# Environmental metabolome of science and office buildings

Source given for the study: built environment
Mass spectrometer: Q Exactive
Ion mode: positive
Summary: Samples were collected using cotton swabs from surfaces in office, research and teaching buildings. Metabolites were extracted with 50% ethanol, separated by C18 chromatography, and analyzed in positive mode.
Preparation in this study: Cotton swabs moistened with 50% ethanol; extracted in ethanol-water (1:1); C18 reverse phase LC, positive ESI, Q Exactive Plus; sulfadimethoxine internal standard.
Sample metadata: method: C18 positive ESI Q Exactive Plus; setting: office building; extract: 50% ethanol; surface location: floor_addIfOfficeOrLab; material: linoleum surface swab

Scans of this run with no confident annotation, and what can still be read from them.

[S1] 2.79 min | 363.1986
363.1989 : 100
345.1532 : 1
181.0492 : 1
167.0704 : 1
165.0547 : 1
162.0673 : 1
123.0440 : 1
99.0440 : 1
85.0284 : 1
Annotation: [M+Na]+ of C15H32O8; best candidate, uncertain: COCCOCCOCCOCCOCCOCCOCCO. Another ion of the same compound would help confirm this.
Peak formulas, by exact mass: 85.0284 C4H5O2+; 99.0440 C5H7O2+; 123.0440 C7H7O2+; 162.0673 C10H10O2+•; 165.0547 C9H9O3+ (C6H23NaO5 lost); 167.0704 C9H11O3+ (C6H21NaO5 lost); 363.1989 precursor

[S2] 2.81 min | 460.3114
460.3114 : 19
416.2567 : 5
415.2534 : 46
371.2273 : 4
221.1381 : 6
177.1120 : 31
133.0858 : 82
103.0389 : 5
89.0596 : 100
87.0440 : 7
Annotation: [M+NH4]+ of C20H42O10; best candidate, uncertain: PEG-10EO, CCOCCOCCOCCOCCOCCOCCOCCOCCOCCO. Class: Organooxygen compounds.
Peak formulas, by exact mass: 87.0440 C4H7O2+; 89.0596 C4H9O2+; 103.0389 C4H7O3+; 133.0858 C6H13O3+; 177.1120 C8H17O4+; 221.1381 C10H21O5+; 371.2273 C16H35O9+ (C4H11NO lost); 415.2534 C18H39O10+ (C2H7N lost); 460.3114 precursor
Chance of each structure for C20H42O10 [M+NH4]+: PEG-10EO, CCOCCOCCOCCOCCOCCOCCOCCOCCOCCO, p=0.55; something else, p=0.45

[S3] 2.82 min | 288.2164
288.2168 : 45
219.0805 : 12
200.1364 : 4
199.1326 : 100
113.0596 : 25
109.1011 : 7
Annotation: Tentative composition C15H30NO4+.
Peak formulas, by exact mass: 109.1011 C8H13+ (C7H17NO4 lost); 113.0596 C6H9O2+ (C9H21NO2 lost); 199.1326 C11H19O3+ (C4H11NO lost); 288.2168 precursor

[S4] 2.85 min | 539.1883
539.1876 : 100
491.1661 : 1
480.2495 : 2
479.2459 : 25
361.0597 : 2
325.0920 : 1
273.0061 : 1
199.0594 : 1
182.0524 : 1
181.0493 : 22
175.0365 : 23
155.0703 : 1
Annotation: Likely formula C27H32O10 ([M+Na]+, ion C27H32NaO10+).
Peak formulas, by exact mass: 155.0703 C8H11O3+; 175.0365 C8H8NaO3+; 181.0493 C9H9O4+; 199.0594 C9H11O5+; 325.0920 C15H17O8+; 491.1661 C26H28NaO8+ (CH4O2 lost); 539.1876 precursor
Chance of each structure for C27H32O10 [M+Na]+: COc1cc(C(O)C(CO)Oc2ccc(C(O)C(CO)c3ccc(O)c(OC)c3)cc2OC)ccc1O, p=0.24; something else, p=0.76

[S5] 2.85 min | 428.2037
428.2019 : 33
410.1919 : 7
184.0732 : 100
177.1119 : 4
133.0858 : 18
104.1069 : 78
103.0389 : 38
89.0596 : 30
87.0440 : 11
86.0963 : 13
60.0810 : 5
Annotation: Likely the lipid LPC 9:1;O2 (C17H34NO9P, [M+H]+).
Peak formulas, by exact mass: 60.0810 C3H10N+; 86.0963 C5H12N+; 87.0440 C4H7O2+; 89.0596 C4H9O2+; 103.0389 C4H7O3+; 104.1069 C5H14NO+; 133.0858 C6H13O3+; 177.1119 C8H17O4+; 184.0732 C5H15NO4P+; 410.1919 C17H33NO8P+ (H2O lost); 428.2019 precursor

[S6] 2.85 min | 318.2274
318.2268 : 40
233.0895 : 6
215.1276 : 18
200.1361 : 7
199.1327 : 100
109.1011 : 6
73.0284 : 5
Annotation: Tentative composition C16H32NO5+. This spectrum alone may not be enough to confirm it.
Peak formulas, by exact mass: 73.0284 C3H5O2+; 109.1011 C8H13+; 199.1327 C11H19O3+ (C5H13NO2 lost); 215.1276 C11H19O4+ (C5H13NO lost); 318.2268 precursor

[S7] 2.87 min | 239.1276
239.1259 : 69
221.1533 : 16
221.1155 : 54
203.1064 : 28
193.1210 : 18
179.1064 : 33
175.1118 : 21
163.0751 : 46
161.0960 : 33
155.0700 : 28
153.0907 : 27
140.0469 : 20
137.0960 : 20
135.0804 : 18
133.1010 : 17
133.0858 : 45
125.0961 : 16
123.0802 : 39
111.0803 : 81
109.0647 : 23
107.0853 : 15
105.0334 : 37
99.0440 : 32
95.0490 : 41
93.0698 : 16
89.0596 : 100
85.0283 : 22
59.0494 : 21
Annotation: Neutral losses: 2 H2O to 203.1064, C2H4O2 to 179.1064, CH2O2 + H2O to 175.1118, C6H10O4 to 93.0698. Fragments with one fitting formula: 155.0700 C8H11O3+, 137.0960 C9H13O+, 135.0804 C9H11O+, 133.1010 C10H13+, 133.0858 C6H13O3+, 125.0961 C8H13O+, 123.0802 C8H11O+, 111.0803 C7H11O+, 109.0647 C7H9O+, 107.0853 C8H11+, 99.0440 C5H7O2+, 95.0490 C6H7O+, 93.0698 C7H9+, 89.0596 C4H9O2+, 85.0283 C4H5O2+, 59.0494 C3H7O+. Commonly read as 133.0858 (polyethylene glycol unit), 89.0596 (polyethylene glycol unit), though other structures fit. Formula: undetermined. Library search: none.

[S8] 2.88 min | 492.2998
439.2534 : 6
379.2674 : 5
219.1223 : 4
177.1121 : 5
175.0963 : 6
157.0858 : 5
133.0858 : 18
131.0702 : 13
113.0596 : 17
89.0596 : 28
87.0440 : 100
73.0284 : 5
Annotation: [M+NH4]+ of C20H42O12; a weak lead is OCCOCCOCCOCCOCCOOCCOCCOCCOCCOCCO or something close to it. Class: Organooxygen compounds.
Peak formulas, by exact mass: 73.0284 C3H5O2+; 87.0440 C4H7O2+; 89.0596 C4H9O2+; 113.0596 C6H9O2+; 131.0702 C6H11O3+; 133.0858 C6H13O3+; 157.0858 C8H13O3+; 175.0963 C8H15O4+; 177.1121 C8H17O4+; 219.1223 C10H19O5+; 379.2674 C19H39O7+ (CH7NO5 lost); 439.2534 C20H39O10+ (2 H2O + NH3 lost)
Chance of each structure for C20H42O12 [M+NH4]+: OCCOCCOCCOCCOCCOOCCOCCOCCOCCOCCO, p=0.20; something else, p=0.80

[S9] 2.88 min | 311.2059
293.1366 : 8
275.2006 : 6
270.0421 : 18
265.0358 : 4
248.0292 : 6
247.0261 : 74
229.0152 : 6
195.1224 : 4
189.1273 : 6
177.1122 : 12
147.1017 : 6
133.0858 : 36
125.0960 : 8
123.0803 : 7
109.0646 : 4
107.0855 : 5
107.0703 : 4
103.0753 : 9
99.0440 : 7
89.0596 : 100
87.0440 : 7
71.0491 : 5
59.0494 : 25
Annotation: Tentative composition C14H31O7+.
Peak formulas, by exact mass: 59.0494 C3H7O+; 71.0491 C4H7O+; 87.0440 C4H7O2+; 89.0596 C4H9O2+; 99.0440 C5H7O2+; 103.0753 C5H11O2+; 107.0703 C4H11O3+; 107.0855 C8H11+; 109.0646 C7H9O+; 123.0803 C8H11O+ (C6H20O6 lost); 125.0960 C8H13O+ (C6H18O6 lost); 133.0858 C6H13O3+ (C8H18O4 lost); 147.1017 C7H15O3+ (C7H16O4 lost); 177.1122 C8H17O4+ (C6H14O3 lost); 195.1224 C8H19O5+ (C6H12O2 lost)

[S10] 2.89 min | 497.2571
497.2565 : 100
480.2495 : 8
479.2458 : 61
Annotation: [M+Na]+ of C20H42O12; a weak lead is OCCOCCOCCOCCOCCOOCCOCCOCCOCCOCCO or something close to it. Class: Organooxygen compounds. Another ion of the same compound would help confirm this.
Peak formulas, by exact mass: 479.2458 C20H40NaO11+ (H2O lost); 497.2565 precursor

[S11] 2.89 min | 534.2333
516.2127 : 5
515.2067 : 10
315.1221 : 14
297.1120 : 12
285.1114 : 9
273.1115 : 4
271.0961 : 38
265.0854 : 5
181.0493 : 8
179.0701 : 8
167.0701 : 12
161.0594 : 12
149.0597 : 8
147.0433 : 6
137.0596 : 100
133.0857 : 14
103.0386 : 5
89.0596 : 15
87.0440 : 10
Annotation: Likely formula C27H32O10 ([M+NH4]+, ion C27H36NO10+).
Peak formulas, by exact mass: 87.0440 C4H7O2+; 89.0596 C4H9O2+; 103.0386 C4H7O3+; 133.0857 C6H13O3+; 137.0596 C8H9O2+; 147.0433 C9H7O2+; 149.0597 C9H9O2+; 161.0594 C10H9O2+; 167.0701 C9H11O3+; 179.0701 C10H11O3+; 181.0493 C9H9O4+; 265.0854 C17H13O3+; 271.0961 C16H15O4+; 273.1115 C16H17O4+; 285.1114 C17H17O4+; 297.1120 C18H17O4+; 315.1221 C18H19O5+
Chance of each structure for C27H32O10 [M+NH4]+: COc1cc(C(O)C(CO)Oc2ccc(C(O)C(CO)c3ccc(O)c(OC)c3)cc2OC)ccc1O, p=0.32; COc1cc(C(O)C(CO)Oc2ccc(C(O)C(CO)Oc3ccccc3OC)cc2OC)ccc1O, p=0.06; something else, p=0.62

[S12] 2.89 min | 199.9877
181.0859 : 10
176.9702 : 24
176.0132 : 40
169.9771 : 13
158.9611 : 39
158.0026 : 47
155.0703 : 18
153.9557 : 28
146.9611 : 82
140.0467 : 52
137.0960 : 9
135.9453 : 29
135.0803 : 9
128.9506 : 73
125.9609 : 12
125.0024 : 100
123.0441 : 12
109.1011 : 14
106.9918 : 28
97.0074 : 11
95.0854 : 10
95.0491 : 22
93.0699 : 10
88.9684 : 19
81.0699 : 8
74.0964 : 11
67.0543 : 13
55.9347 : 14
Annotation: Probably not a sample metabolite as such: iron adduct ion, FeC5H8N2O3+.

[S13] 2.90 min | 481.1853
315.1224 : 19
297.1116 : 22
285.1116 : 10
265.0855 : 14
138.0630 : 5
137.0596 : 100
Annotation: Tentative composition C27H29O8+.
Peak formulas, by exact mass: 137.0596 C8H9O2+; 265.0855 C17H13O3+; 285.1116 C17H17O4+ (C10H12O4 lost); 297.1116 C18H17O4+ (C9H12O4 lost); 315.1224 C18H19O5+ (C9H10O3 lost)

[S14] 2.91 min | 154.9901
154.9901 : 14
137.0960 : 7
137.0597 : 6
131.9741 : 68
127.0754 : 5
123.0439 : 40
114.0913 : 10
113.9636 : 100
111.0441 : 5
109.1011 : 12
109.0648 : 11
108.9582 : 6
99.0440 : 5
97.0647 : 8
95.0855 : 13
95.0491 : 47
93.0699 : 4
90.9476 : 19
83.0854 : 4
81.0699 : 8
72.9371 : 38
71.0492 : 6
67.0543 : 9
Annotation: Probably not a sample metabolite as such: iron adduct ion, FeC4H7N2O+.

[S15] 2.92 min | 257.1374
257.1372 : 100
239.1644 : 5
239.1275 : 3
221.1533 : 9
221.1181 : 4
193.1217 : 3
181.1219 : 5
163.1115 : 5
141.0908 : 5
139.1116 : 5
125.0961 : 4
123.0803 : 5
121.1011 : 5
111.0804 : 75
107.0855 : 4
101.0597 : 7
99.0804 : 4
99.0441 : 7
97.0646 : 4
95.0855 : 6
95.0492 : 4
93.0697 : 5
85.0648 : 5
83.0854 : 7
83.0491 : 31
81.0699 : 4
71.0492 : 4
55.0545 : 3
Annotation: Tentative composition C13H21O5+. Another ion of the same compound would help confirm this.
Peak formulas, by exact mass: 55.0545 C4H7+; 71.0492 C4H7O+ (C9H14O4 lost); 81.0699 C6H9+ (C7H12O5 lost); 83.0491 C5H7O+ (C8H14O4 lost); 83.0854 C6H11+ (C7H10O5 lost); 85.0648 C5H9O+ (C8H12O4 lost); 93.0697 C7H9+ (C6H12O5 lost); 95.0492 C6H7O+ (C7H14O4 lost); 95.0855 C7H11+ (C6H10O5 lost); 97.0646 C6H9O+ (C7H12O4 lost); 99.0441 C5H7O2+ (C8H14O3 lost); 99.0804 C6H11O+ (C7H10O4 lost); 101.0597 C5H9O2+ (C8H12O3 lost); 107.0855 C8H11+ (C5H10O5 lost); 111.0804 C7H11O+ (C6H10O4 lost); 121.1011 C9H13+ (C4H8O5 lost); 123.0803 C8H11O+ (C5H10O4 lost); 125.0961 C8H13O+ (C5H8O4 lost); 139.1116 C9H15O+ (C4H6O4 lost); 141.0908 C8H13O2+ (C5H8O3 lost); 163.1115 C11H15O+ (C2H6O4 lost); 181.1219 C11H17O2+ (C2H4O3 lost); 193.1217 C12H17O2+ (CH2O2 + H2O lost); 239.1275 C13H19O4+ (H2O lost); 257.1372 precursor

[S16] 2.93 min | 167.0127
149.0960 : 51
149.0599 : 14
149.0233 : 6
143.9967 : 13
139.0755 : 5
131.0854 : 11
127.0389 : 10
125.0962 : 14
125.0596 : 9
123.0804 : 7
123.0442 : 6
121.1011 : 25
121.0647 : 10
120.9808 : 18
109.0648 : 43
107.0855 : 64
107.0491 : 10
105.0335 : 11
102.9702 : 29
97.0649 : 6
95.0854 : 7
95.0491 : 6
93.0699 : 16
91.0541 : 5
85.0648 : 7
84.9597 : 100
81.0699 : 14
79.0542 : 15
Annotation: Likely inorganic or metal-containing ion. This scan alone may not settle the call.

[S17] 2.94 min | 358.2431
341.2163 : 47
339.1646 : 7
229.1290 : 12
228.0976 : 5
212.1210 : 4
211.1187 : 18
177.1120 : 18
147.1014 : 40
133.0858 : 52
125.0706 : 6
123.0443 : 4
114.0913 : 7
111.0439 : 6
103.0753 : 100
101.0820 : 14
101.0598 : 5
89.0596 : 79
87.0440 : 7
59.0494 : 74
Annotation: Likely COCCOCCOCCOCCOCCOCCOCCO (C15H32O8, [M+NH4]+).
Peak formulas, by exact mass: 59.0494 C3H7O+; 87.0440 C4H7O2+; 89.0596 C4H9O2+; 101.0598 C5H9O2+; 103.0753 C5H11O2+ (*CCOCCOC); 111.0439 C6H7O2+; 123.0443 C7H7O2+; 133.0858 C6H13O3+; 147.1014 C7H15O3+ (*CCOCCOCCOC); 177.1120 C8H17O4+ (C7H19NO4 lost); 341.2163 C15H33O8+ (NH3 lost)
Chance of each structure for C15H32O8 [M+NH4]+: COCCOCCOCCOCCOCCOCCOCCO, p=0.73; something else, p=0.27

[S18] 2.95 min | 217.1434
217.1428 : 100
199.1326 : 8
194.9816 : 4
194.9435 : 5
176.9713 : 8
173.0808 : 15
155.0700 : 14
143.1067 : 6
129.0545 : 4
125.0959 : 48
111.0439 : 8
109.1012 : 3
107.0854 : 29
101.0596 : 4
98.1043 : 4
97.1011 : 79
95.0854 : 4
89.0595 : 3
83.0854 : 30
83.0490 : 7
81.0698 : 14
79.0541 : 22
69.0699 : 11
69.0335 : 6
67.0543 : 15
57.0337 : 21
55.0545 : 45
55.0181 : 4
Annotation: Tentatively the lipid MG 8:0;O (C11H22O5, [M+H-H2O]+).
Peak formulas, by exact mass: 55.0181 C3H3O+ (C8H18O3 lost); 55.0545 C4H7+ (C7H14O4 lost); 57.0337 C3H5O+ (C8H16O3 lost); 67.0543 C5H7+ (C6H14O4 lost); 69.0335 C4H5O+ (C7H16O3 lost); 69.0699 C5H9+ (C6H12O4 lost); 79.0541 C6H7+ (C5H14O4 lost); 81.0698 C6H9+ (C5H12O4 lost); 83.0490 C5H7O+ (C6H14O3 lost); 83.0854 C6H11+ (C5H10O4 lost); 89.0595 C4H9O2+ (C7H12O2 lost); 95.0854 C7H11+ (C4H10O4 lost); 97.1011 C7H13+ (C4H8O4 lost); 101.0596 C5H9O2+ (C6H12O2 lost); 107.0854 C8H11+ (C3H10O4 lost); 109.1012 C8H13+ (C3H8O4 lost); 111.0439 C6H7O2+ (C5H14O2 lost); 125.0959 C8H13O+ (C3H8O3 lost); 129.0545 C6H9O3+ (C5H12O lost); 143.1067 C8H15O2+ (C3H6O2 lost); 155.0700 C8H11O3+ (C3H10O lost); 173.0808 C8H13O4+ (C3H8 lost); 199.1326 C11H19O3+ (H2O lost); 217.1428 precursor

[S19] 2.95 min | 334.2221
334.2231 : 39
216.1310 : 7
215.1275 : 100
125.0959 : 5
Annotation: Tentative composition C16H32NO6+. This scan alone may not settle the call.
Peak formulas, by exact mass: 125.0959 C8H13O+; 215.1275 C11H19O4+ (C5H13NO2 lost); 334.2231 precursor
